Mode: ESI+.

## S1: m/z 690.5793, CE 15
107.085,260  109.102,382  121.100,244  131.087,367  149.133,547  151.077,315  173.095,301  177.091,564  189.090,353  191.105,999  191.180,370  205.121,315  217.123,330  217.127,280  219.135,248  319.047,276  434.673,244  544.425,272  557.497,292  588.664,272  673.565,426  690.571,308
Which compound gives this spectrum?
By mass alone: 149.133 C11H17+, 109.102 C8H13+. Retention time: 1320 s.

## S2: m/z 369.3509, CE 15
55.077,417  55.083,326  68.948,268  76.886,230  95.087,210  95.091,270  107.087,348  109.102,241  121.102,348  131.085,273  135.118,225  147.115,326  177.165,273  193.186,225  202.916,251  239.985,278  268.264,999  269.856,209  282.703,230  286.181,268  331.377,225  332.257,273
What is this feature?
By mass alone: 135.118 C10H15+, 121.102 C9H13+, 109.102 C8H13+, 95.087 C7H11+. Retention time: 1330 s.

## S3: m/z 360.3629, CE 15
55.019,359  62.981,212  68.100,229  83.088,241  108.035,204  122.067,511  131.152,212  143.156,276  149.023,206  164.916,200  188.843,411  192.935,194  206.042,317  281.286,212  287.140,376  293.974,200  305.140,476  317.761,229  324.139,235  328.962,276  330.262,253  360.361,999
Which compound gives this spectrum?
Ion formula probably C25H46N+. A better scan would help confirm this. Some main peaks are unassigned, so the spectrum may be mixed. Retention time: 1353 s.

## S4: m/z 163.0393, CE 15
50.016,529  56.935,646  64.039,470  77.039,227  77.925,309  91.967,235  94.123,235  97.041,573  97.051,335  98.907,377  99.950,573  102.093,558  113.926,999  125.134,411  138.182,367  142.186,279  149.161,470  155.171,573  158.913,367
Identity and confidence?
Ion formula probably C9H7O3+. A better scan would help confirm this. Some main peaks are unassigned, so the spectrum may be mixed. Retention time: 1356 s.

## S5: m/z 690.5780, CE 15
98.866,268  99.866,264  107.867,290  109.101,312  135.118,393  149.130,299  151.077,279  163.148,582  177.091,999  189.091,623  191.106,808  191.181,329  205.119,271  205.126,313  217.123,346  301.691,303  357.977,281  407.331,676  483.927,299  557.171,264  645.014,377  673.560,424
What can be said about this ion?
By mass alone: 163.148 C12H19+, 135.118 C10H15+. Retention time: 1361 s.

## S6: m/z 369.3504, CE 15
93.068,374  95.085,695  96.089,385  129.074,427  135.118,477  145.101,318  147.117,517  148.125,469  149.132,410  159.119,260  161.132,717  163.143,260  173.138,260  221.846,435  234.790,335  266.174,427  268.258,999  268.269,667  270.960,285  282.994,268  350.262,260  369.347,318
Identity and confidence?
Ion formula probably C27H45+. This spectrum alone may not be enough to confirm it. Some main peaks are unassigned, so the spectrum may be mixed. Retention time: 1361 s.

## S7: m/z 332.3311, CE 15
91.055,537 [C7H7+]  97.888,70  98.016,86  134.169,105  152.901,59  185.224,72 [C13H29+]  202.216,66  213.750,74  221.082,105  240.269,999 [C16H34N+ loss of C7H8]  240.277,228  241.273,120  258.946,63  260.885,72  276.809,97  287.079,85  301.046,125  316.387,66  321.154,63  327.161,77  329.804,66  332.327,765 [C23H42N+ (precursor)]
What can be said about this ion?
Tentatively Benzyl-dimethyl-tetradecylammonium, CCCCCCCCCCCCCC[N+](C)(C)Cc1ccccc1 or a related isomer (C23H42N, [M]+). Class: Benzene and substituted derivatives. Retention time: 1370 s.
Possible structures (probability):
- 0.62 Benzyl-dimethyl-tetradecylammonium, CCCCCCCCCCCCCC[N+](C)(C)Cc1ccccc1 as [M]+
- 0.07 N-benzylhexadecan-1-amine, CCCCCCCCCCCCCCCCNCc1ccccc1 as [M+H]+
- 0.05 Piptamine(antibiotic), CCCCCCCCCCCCCCCN(C)Cc1ccccc1 as [M+H]+
- 0.26 something else

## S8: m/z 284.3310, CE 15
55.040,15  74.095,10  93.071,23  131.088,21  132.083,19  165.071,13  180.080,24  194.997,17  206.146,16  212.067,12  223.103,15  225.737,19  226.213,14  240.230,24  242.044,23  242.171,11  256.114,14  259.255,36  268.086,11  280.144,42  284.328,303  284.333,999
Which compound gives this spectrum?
By mass alone: 74.095 C4H12N+. Retention time: 1370 s.

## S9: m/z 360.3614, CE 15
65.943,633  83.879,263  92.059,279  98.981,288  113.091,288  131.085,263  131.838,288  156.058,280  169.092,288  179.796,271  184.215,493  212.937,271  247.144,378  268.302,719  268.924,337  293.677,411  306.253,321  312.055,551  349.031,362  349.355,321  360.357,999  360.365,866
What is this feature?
Tentatively Cetalkonium, CCCCCCCCCCCCCCCC[N+](C)(C)Cc1ccccc1 or a related isomer (C25H46N, [M]+). Some main peaks are unassigned, so the spectrum may be mixed. Retention time: 1379 s.

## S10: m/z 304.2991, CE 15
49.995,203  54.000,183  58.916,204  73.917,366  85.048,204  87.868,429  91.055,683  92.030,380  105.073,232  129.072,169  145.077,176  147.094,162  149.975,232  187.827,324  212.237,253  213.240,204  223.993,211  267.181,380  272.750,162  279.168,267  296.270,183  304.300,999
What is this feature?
The ion is C21H38N+. A better scan would help confirm this. Some main peaks are unassigned, so the spectrum may be mixed. Retention time: 1383 s.

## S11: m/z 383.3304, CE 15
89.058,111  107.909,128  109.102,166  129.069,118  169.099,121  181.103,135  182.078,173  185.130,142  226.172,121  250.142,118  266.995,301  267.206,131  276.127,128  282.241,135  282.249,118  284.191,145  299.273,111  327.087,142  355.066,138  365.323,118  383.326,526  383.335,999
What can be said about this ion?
By mass alone: 109.102 C8H13+, 89.058 C4H9O2+. Commonly read as 89.058 (polyethylene glycol unit), though other structures fit. Retention time: 1387 s.

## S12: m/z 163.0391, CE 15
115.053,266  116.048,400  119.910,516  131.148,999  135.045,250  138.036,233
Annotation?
Ion formula probably C9H7O3+. A better scan would help confirm this. Some main peaks are unassigned, so the spectrum may be mixed. Retention time: 1396 s.

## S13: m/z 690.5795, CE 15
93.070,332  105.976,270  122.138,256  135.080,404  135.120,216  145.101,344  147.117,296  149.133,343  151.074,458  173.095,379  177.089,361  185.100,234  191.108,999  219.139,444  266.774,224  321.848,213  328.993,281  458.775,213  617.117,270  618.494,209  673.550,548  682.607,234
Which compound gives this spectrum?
Losses from the precursor: NH3 to 673.550. Tentative formulas, best first: C39H81NO6P+ (71% of fragment height); C39H80NO8+ (71% of fragment height). Assuming C39H81NO6P+: fragments: 673.550 C39H78O6P+, 219.139 C14H19O2+, 191.108 C12H15O2+, 177.089 C11H13O2+, 173.095 C12H13O+, 151.074 C9H11O2+, 149.133 C11H17+, 147.117 C11H15+, 145.101 C11H13+, 135.080 C9H11O+, 93.070 C7H9+. Retention time: 1403 s.

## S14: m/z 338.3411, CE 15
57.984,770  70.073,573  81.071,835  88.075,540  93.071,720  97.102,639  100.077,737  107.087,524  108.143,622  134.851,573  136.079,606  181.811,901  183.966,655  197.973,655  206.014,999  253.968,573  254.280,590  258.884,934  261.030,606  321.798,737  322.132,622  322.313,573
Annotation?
Ion formula probably C22H44NO+. A better scan would help confirm this. Some main peaks are unassigned, so the spectrum may be mixed. Retention time: 1405 s.

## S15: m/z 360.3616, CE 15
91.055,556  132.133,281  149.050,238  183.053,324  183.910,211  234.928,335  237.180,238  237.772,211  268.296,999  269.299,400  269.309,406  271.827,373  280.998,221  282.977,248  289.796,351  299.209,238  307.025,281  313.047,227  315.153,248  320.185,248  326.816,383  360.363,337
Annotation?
Tentatively Cetalkonium, CCCCCCCCCCCCCCCC[N+](C)(C)Cc1ccccc1 or a related isomer (C25H46N, [M]+). Some main peaks are unassigned, so the spectrum may be mixed. Retention time: 1410 s.

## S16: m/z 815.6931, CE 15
86.098,66  125.000,91 [C2H6O4P+]  184.074,999  185.079,36  277.222,40  282.709,33  331.043,41  364.233,33  379.436,81  392.727,31  424.888,29  517.945,42  558.291,28  640.559,38  686.455,59  698.400,88  766.757,38  792.738,29  797.678,28  801.686,33  802.688,33  815.688,158 [C47H96N2O6P+ (precursor)]
Best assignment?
Probably SM 42:1;O2, C47H95N2O6P, as [M+H]+. Retention time: 1420 s.

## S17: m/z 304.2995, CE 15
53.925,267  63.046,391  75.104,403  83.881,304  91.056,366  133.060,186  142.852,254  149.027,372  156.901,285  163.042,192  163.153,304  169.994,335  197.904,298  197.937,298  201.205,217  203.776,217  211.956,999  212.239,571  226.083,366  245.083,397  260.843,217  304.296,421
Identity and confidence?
Ion formula probably C21H38N+. Some main peaks are unassigned, so the spectrum may be mixed. Retention time: 1427 s.

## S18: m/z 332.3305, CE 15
58.915,53  70.022,43  91.055,401 [C7H7+]  99.021,44  109.938,44  111.043,44  126.151,43  136.021,71  137.838,43  158.854,46  185.072,41  196.805,45  227.756,43  240.269,474 [C16H34N+ loss of C7H8]  241.272,64  265.035,46  291.148,44  293.148,68  301.135,100  311.090,46  314.904,55  332.329,999 [C23H42N+ (precursor)]
What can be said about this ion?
Tentatively Benzyl-dimethyl-tetradecylammonium, CCCCCCCCCCCCCC[N+](C)(C)Cc1ccccc1 or a related isomer (C23H42N, [M]+). Retention time: 1431 s.
Possible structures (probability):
- 0.59 Benzyl-dimethyl-tetradecylammonium, CCCCCCCCCCCCCC[N+](C)(C)Cc1ccccc1 as [M]+
- 0.07 Piptamine(antibiotic), CCCCCCCCCCCCCCCN(C)Cc1ccccc1 as [M+H]+
- 0.07 N-benzylhexadecan-1-amine, CCCCCCCCCCCCCCCCNCc1ccccc1 as [M+H]+
- 0.27 something else

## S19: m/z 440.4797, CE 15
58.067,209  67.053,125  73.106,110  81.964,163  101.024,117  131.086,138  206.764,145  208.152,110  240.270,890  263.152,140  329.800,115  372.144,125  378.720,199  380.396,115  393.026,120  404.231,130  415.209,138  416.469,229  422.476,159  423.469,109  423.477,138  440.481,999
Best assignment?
By mass alone: 58.067 C3H8N+. Tentative formulas, best first: C29H62NO+ (39% of fragment height). Retention time: 1443 s.

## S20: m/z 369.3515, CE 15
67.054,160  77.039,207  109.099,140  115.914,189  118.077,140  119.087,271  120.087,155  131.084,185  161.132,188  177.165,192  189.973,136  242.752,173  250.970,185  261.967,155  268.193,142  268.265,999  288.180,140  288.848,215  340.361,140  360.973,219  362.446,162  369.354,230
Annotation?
Ion formula probably C27H45+. This spectrum alone may not be enough to confirm it. Some main peaks are unassigned, so the spectrum may be mixed. Retention time: 1445 s.

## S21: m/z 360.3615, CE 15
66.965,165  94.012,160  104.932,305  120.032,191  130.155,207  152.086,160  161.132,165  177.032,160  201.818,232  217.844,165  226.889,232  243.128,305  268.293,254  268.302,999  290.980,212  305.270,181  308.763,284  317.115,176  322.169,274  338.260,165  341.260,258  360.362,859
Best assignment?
Ion formula probably C25H46N+. A better scan would help confirm this. Some main peaks are unassigned, so the spectrum may be mixed. Retention time: 1449 s.

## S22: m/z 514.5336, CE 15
91.053,32 [C7H7+]  91.057,15  212.239,15  226.251,33 [C15H32N+]  226.255,17  240.270,230 [C16H34N+]  241.268,14  241.278,14  268.297,12  276.211,9  290.109,15  314.800,27  327.022,11  407.710,8  408.838,17  422.471,627 [C29H60N+ loss of C7H8]  423.474,238  424.482,18  449.784,7  471.561,8  502.590,8  514.533,999 [C36H68N+ (precursor)]
What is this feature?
Tentatively benzyl-methyl-di(tetradecyl)azanium, CCCCCCCCCCCCCC[N+](C)(CCCCCCCCCCCCCC)Cc1ccccc1 or a related isomer (C36H68N, [M]+). Retention time: 1451 s.
Possible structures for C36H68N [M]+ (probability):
- 0.37 benzyl-methyl-di(tetradecyl)azanium, CCCCCCCCCCCCCC[N+](C)(CCCCCCCCCCCCCC)Cc1ccccc1
- 0.05 CCCCCCCCCCCCCCC[N+](C)(CCCCCCCCCCCCC)Cc1ccccc1 (in silico)
- 0.58 something else

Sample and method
Instrument: Waters SYNAPT G2-S
